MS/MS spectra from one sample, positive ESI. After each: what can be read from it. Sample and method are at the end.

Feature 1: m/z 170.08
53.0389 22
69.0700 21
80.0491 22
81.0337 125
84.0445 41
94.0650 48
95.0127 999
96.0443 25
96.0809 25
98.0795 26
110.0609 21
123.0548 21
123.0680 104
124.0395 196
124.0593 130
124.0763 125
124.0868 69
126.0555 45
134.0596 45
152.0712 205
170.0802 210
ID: Small ions: 124.0868 C6H10N3+, 124.0395 C6H6NO2+, 95.0127 C5H3O2+, 81.0337 C5H5O+. Elutes at 7.7 min.

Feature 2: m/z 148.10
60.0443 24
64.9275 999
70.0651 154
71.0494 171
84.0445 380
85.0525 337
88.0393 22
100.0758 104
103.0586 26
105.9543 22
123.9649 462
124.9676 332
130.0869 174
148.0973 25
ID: Unassigned. Elutes at 7.7 min.

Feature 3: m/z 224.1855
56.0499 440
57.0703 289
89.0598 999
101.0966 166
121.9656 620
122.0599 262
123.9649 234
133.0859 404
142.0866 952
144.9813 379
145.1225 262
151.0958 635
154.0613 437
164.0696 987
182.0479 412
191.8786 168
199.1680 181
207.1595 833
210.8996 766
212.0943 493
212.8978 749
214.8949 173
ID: No annotation. Elutes at 7.7 min.

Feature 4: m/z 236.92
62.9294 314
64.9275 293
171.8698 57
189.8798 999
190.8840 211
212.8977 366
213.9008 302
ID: Reads as inorganic or metal-containing ion. Elutes at 7.7 min.

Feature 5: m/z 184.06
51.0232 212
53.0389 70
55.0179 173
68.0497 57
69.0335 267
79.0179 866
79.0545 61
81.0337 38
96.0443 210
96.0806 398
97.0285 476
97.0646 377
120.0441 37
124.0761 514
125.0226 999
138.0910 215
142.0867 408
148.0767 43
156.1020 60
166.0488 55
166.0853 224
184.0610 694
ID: Small ions: 124.0761 C7H10NO+, 97.0646 C6H9O+, 97.0285 C5H5O2+, 96.0806 C6H10N+, 96.0443 C5H6NO+, 79.0545 C6H7+, 79.0179 C5H3O+, 69.0335 C4H5O+, 68.0497 C4H6N+, 55.0179 C3H3O+, 53.0389 C4H5+, 51.0232 C4H3+. Elutes at 7.7 min.

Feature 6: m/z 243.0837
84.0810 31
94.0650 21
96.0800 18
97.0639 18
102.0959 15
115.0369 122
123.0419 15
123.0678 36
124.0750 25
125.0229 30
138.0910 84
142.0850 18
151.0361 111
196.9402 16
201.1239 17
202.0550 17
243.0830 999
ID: Small ions: 138.0910 C8H12NO+, 94.0650 C6H8N+, 84.0810 C5H10N+. Often a marker: 84.0810 (lysine or pipecolate immonium); isomers are possible. Elutes at 7.7 min.

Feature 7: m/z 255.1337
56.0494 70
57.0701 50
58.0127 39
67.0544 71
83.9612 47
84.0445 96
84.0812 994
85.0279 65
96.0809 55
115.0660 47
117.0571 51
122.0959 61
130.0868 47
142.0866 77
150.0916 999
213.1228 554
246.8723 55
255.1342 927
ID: Small ions: 150.0916 C9H12NO+, 142.0866 C7H12NO2+, 96.0809 C6H10N+, 84.0812 C5H10N+, 84.0445 C4H6NO+, 67.0544 C5H7+, 56.0494 C3H6N+. Often a marker: 84.0812 (lysine or pipecolate immonium); isomers are possible. Elutes at 7.7 min.

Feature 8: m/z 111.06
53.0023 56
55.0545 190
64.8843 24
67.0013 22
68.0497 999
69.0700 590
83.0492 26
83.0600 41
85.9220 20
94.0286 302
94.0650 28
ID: Not annotated. Elutes at 7.7 min.

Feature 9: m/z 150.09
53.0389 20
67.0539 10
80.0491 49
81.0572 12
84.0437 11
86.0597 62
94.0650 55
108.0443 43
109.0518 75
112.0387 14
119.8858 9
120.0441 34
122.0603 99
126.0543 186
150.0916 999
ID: Small ions: 122.0603 C7H8NO+, 120.0441 C7H6NO+, 108.0443 C6H6NO+, 94.0650 C6H8N+, 86.0597 C4H8NO+, 80.0491 C5H6N+, 67.0539 C5H7+, 53.0389 C4H5+. Elutes at 7.7 min.

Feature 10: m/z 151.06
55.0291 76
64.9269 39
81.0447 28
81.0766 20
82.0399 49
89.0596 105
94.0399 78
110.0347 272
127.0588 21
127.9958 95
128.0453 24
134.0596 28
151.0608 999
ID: Small ions: 110.0347 C4H4N3O+, 94.0399 C4H4N3+, 89.0596 C4H9O2+, 82.0399 C3H4N3+, 81.0447 C4H5N2+, 55.0291 C2H3N2+. Often a marker: 89.0596 (polyethylene glycol unit); isomers are possible. Elutes at 7.7 min.

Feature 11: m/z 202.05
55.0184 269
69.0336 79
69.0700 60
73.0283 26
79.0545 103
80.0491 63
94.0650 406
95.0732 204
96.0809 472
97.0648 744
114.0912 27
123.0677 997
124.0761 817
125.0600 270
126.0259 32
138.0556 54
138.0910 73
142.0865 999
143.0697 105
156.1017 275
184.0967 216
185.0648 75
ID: Small ions: 125.0600 C7H9O2+, 124.0761 C7H10NO+, 80.0491 C5H6N+, 69.0336 C4H5O+. Elutes at 7.7 min.

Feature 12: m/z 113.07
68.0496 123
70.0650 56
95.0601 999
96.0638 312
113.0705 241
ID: Small ions: 95.0601 C5H7N2+, 70.0650 C4H8N+, 68.0496 C4H6N+. Elutes at 7.8 min.

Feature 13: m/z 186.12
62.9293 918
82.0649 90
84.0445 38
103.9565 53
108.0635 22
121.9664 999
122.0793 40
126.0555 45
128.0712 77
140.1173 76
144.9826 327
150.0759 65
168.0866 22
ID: Not annotated. Elutes at 7.8 min.

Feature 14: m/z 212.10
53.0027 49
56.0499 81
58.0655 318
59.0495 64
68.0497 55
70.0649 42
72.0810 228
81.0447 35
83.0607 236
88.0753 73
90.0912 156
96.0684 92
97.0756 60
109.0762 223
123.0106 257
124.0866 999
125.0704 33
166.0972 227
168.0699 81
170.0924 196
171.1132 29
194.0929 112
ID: Small ions: 170.0924 C7H12N3O2+, 90.0912 C4H12NO+, 88.0753 C4H10NO+, 83.0607 C4H7N2+, 72.0810 C4H10N+, 68.0497 C4H6N+, 59.0495 C3H7O+, 58.0655 C3H8N+, 56.0499 C3H6N+. Elutes at 7.8 min.

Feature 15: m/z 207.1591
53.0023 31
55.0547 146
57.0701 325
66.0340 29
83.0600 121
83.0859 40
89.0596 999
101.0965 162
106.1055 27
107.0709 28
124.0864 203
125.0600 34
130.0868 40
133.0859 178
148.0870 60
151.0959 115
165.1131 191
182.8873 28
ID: Small ions: 165.1131 C8H13N4+, 148.0870 C8H10N3+, 133.0859 C6H13O3+, 101.0965 C6H13O+, 89.0596 C4H9O2+, 83.0600 C4H7N2+, 57.0701 C4H9+. Often a marker: 133.0859 (polyethylene glycol unit), 89.0596 (polyethylene glycol unit); isomers are possible. Elutes at 7.8 min.

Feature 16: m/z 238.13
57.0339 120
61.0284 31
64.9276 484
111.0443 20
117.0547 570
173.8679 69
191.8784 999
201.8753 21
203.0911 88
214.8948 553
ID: Small ions: 117.0547 C5H9O3+, 57.0339 C3H5O+. Elutes at 7.8 min.

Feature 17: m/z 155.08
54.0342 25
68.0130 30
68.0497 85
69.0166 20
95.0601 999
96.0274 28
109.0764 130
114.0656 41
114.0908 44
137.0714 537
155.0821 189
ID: Small ions: 109.0764 C6H9N2+, 95.0601 C5H7N2+, 68.0497 C4H6N+. Elutes at 7.8 min.

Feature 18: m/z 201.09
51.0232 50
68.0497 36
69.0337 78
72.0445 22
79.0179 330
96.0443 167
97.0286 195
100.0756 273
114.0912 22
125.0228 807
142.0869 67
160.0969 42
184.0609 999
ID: Small ions: 97.0286 C5H5O2+, 79.0179 C5H3O+, 69.0337 C4H5O+. Elutes at 7.8 min.

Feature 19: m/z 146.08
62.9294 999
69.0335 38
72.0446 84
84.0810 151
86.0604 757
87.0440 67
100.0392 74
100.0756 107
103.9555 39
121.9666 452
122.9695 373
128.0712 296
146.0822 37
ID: Small ions: 100.0756 C5H10NO+, 100.0392 C4H6NO2+, 87.0440 C4H7O2+, 86.0604 C4H8NO+, 84.0810 C5H10N+, 72.0446 C3H6NO+. Often a marker: 84.0810 (lysine or pipecolate immonium); isomers are possible. Elutes at 7.8 min.

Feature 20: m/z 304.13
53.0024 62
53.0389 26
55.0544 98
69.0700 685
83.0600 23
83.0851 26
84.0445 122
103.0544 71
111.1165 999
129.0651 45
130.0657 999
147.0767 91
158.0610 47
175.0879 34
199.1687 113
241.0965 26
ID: Small ions: 111.1165 C8H15+, 103.0544 C8H7+, 84.0445 C4H6NO+, 69.0700 C5H9+, 55.0544 C4H7+. Elutes at 7.8 min.

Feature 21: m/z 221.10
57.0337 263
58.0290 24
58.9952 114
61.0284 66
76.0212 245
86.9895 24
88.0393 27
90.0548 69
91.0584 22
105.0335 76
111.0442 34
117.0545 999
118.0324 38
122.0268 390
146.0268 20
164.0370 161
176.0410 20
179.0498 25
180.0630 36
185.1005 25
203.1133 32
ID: Small ions: 117.0545 C5H9O3+, 90.0548 C3H8NO2+, 61.0284 C2H5O2+, 57.0337 C3H5O+. Elutes at 7.8 min.

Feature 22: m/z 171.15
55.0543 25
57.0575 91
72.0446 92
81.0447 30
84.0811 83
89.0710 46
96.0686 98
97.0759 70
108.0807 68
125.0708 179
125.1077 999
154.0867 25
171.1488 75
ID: Small ions: 125.1077 C7H13N2+, 97.0759 C5H9N2+, 84.0811 C5H10N+, 72.0446 C3H6NO+. Elutes at 7.8 min.

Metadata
Source: Homo sapiens
MS platform: Q Exactive
Sample: extract: chloroform/methanol/water (1:3:1); material: urine; smoking: NonSmoker; method: pHILIC, Q Exactive, positive mode MS/MS; clinical group: resistant hypertension patients
Data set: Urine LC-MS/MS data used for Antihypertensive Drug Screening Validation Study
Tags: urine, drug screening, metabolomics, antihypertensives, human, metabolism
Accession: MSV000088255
